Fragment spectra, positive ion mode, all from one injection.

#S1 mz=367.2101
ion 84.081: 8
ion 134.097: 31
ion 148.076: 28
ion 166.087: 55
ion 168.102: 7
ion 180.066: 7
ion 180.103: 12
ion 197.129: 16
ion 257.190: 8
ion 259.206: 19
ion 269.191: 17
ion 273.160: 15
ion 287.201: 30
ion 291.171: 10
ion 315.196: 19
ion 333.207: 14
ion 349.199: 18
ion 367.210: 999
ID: Neutral losses: H2O to 349.199. Fragments with one fitting formula: 168.102 C9H14NO2+, 134.097 C9H12N+, 84.081 C5H10N+. Formula: undetermined. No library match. It comes off at 201 s.

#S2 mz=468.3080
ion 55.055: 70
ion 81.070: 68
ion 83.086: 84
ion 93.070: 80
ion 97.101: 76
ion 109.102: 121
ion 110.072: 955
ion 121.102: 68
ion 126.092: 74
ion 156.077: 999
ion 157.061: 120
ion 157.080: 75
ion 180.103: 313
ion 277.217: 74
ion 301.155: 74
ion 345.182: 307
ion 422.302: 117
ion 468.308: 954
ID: Neutral losses: CH2O2 to 422.302. Peaks explained: 180.103 C10H14NO2+, 156.077 C6H10N3O2+, 110.072 C5H8N3+, 109.102 C8H13+. Likely formula C24H41N3O6 ([M+H]+, ion C24H42N3O6+). It comes off at 201 s.

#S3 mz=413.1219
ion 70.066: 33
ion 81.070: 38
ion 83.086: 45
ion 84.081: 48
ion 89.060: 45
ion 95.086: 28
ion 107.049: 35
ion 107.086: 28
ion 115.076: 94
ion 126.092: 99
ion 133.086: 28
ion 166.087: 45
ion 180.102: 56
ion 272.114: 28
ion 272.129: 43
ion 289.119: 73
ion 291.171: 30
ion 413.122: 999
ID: Fragments with one fitting formula: 166.087 C9H12NO2+, 126.092 C7H12NO+, 115.076 C6H11O2+, 107.049 C7H7O+, 89.060 C4H9O2+, 84.081 C5H10N+, 83.086 C6H11+, 81.070 C6H9+. Possible markers: 89.060 (polyethylene glycol unit), 84.081 (lysine or pipecolate immonium). Formula: undetermined. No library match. It comes off at 197 s.

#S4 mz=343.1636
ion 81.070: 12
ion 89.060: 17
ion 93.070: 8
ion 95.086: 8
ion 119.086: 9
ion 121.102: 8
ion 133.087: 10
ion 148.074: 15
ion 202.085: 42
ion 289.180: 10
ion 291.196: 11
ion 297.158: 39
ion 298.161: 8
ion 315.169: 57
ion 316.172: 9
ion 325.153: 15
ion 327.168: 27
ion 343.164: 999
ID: Neutral losses: H2O to 325.153, CO to 315.169, CH2O2 to 297.158. Peaks explained: 315.169 C16H24N2NaO3+, 297.158 C16H22N2NaO2+, 202.085 C10H13NNaO2+. Likely formula C17H24N2O4 ([M+Na]+, ion C17H24N2NaO4+). It comes off at 198 s.
Chance of each structure for C17H24N2O4 [M+Na]+: COC(=O)C(Cc1ccccc1)NC(=O)C(CC(C)C)NC=O: 0.25 | 5-formamido-6-oxo-6-(4-phenylbutylamino)hexanoic acid, O=CNC(CCCC(=O)O)C(=O)NCCCCc1ccccc1: 0.03 | something else: 0.72

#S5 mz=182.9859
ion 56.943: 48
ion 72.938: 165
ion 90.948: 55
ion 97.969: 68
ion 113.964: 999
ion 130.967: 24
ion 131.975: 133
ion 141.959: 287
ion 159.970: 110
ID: Likely inorganic or metal-containing ion. It comes off at 198 s.

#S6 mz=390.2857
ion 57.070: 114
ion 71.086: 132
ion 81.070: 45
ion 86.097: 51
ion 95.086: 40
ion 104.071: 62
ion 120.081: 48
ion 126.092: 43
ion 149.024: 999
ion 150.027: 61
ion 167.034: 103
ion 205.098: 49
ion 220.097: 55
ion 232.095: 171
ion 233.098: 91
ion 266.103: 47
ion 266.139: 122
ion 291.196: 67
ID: Ion formula probably C20H40NO6+. This spectrum alone may not be enough to confirm it. It comes off at 201 s.

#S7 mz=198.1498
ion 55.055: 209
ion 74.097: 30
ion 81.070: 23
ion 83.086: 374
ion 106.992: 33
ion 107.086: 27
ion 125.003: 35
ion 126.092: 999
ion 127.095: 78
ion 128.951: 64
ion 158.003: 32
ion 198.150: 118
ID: Peaks explained: 126.092 C7H12NO+, 83.086 C6H11+, 55.055 C4H7+. Ion formula probably C11H20NO2+. It comes off at 197 s.

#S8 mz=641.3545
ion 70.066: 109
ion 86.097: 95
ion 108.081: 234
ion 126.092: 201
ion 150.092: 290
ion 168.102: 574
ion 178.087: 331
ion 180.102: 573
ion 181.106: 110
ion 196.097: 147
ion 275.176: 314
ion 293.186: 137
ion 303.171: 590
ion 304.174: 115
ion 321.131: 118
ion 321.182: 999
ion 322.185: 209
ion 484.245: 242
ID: Possibly a dimer of the ion at 321.182. Fragments with one fitting formula: 150.092 C9H12NO+, 126.092 C7H12NO+, 108.081 C7H10N+, 86.097 C5H12N+, 70.066 C4H8N+. Formula: undetermined. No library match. It comes off at 199 s.

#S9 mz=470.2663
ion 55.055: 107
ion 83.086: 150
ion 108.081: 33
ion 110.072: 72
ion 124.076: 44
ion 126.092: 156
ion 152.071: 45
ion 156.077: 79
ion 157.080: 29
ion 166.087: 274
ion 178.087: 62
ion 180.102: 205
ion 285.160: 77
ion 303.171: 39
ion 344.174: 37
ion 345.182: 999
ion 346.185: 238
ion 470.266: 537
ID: Ion formula probably C26H36N3O5+. Possibly formed in the source. It comes off at 196 s.

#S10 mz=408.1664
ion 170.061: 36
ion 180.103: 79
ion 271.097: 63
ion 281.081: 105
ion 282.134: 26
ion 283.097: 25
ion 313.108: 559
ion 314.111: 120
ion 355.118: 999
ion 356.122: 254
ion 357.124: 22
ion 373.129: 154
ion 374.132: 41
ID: Neutral losses: H2O + NH3 to 373.129. Fragments: 373.129 C20H21O7+, 355.118 C20H19O6+, 313.108 C18H17O5+, 281.081 C17H13O4+, 271.097 C16H15O4+, 180.103 C10H14NO2+. [M+NH4]+ of C20H22O8; best candidate, uncertain: COc1cc(CCC(=O)O)cc(-c2cc(CCC(=O)O)cc(OC)c2O)c1O. Likely class: Phenylpropanoic acids. It comes off at 197 s.
Chance of each structure for C20H22O8 [M+NH4]+: COc1cc(CCC(=O)O)cc(-c2cc(CCC(=O)O)cc(OC)c2O)c1O: 0.64 | something else: 0.36

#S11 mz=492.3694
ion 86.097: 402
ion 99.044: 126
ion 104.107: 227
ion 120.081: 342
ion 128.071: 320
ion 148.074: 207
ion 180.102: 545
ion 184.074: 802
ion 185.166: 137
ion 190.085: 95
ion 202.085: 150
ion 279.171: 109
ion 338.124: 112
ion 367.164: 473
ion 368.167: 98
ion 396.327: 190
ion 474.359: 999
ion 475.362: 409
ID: Neutral losses: H2O to 474.359. Fragments with one fitting formula: 128.071 C6H10NO2+, 120.081 C8H10N+, 104.107 C5H14NO+, 99.044 C5H7O2+, 86.097 C5H12N+. Possible markers: 120.081 (phenylalanine immonium), 104.107 (choline). Formula: undetermined. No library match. It comes off at 196 s.

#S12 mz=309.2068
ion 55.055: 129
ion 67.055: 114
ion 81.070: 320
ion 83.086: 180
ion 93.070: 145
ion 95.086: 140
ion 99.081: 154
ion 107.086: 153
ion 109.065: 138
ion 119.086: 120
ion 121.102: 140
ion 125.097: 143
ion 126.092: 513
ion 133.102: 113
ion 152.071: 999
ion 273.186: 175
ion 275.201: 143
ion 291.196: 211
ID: Neutral losses: H2O to 291.196, 2 H2O to 273.186. Fragments: 291.196 C18H27O3+, 273.186 C18H25O2+, 107.086 C8H11+, 99.081 C6H11O+, 83.086 C6H11+, 81.070 C6H9+. The ion is C18H29O4+. It comes off at 199 s.

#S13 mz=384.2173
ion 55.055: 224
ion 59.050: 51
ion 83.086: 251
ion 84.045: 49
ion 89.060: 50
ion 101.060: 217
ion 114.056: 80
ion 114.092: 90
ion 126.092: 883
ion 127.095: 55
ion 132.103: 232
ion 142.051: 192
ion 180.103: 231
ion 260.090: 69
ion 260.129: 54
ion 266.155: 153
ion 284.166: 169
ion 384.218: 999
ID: Ion formula probably C23H30NO4+. It comes off at 201 s.

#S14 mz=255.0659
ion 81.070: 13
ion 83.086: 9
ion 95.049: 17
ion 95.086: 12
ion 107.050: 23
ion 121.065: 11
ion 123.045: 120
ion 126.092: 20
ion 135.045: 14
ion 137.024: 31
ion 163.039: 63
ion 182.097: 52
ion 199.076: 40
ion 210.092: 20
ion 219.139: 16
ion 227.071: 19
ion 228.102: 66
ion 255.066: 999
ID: Neutral losses: CO to 227.071. [M+H]+ of C15H10O4; a weak lead is Hispidol, O=C1C(=Cc2ccc(O)cc2)Oc2cc(O)ccc21 or something close to it. It comes off at 202 s.
Chance of each structure for C15H10O4 [M+H]+: Hispidol, O=C1C(=Cc2ccc(O)cc2)Oc2cc(O)ccc21: 0.15 | Daidzein, O=c1c(-c2ccc(O)cc2)coc2cc(O)ccc12: 0.03 | something else: 0.82

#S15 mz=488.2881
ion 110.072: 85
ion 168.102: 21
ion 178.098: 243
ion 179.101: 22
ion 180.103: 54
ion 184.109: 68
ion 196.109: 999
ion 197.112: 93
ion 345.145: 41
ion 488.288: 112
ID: Fragments with one fitting formula: 110.072 C5H8N3+. Formula candidates: C25H38N5O5+ (100% of fragment height). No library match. It comes off at 199 s.

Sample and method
Organism: Homo sapiens
Mass spectrometer: Q Exactive
Run details: extract: methanol-water (1:1); treatment: vegan diet; method: Q Exactive, C18 reverse phase, positive mode; material form: lyophilized; material: feces
Title: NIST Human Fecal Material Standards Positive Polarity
Keywords: Fecal, Stool, Omnivore Fecal Material, Vegan Fecal Material
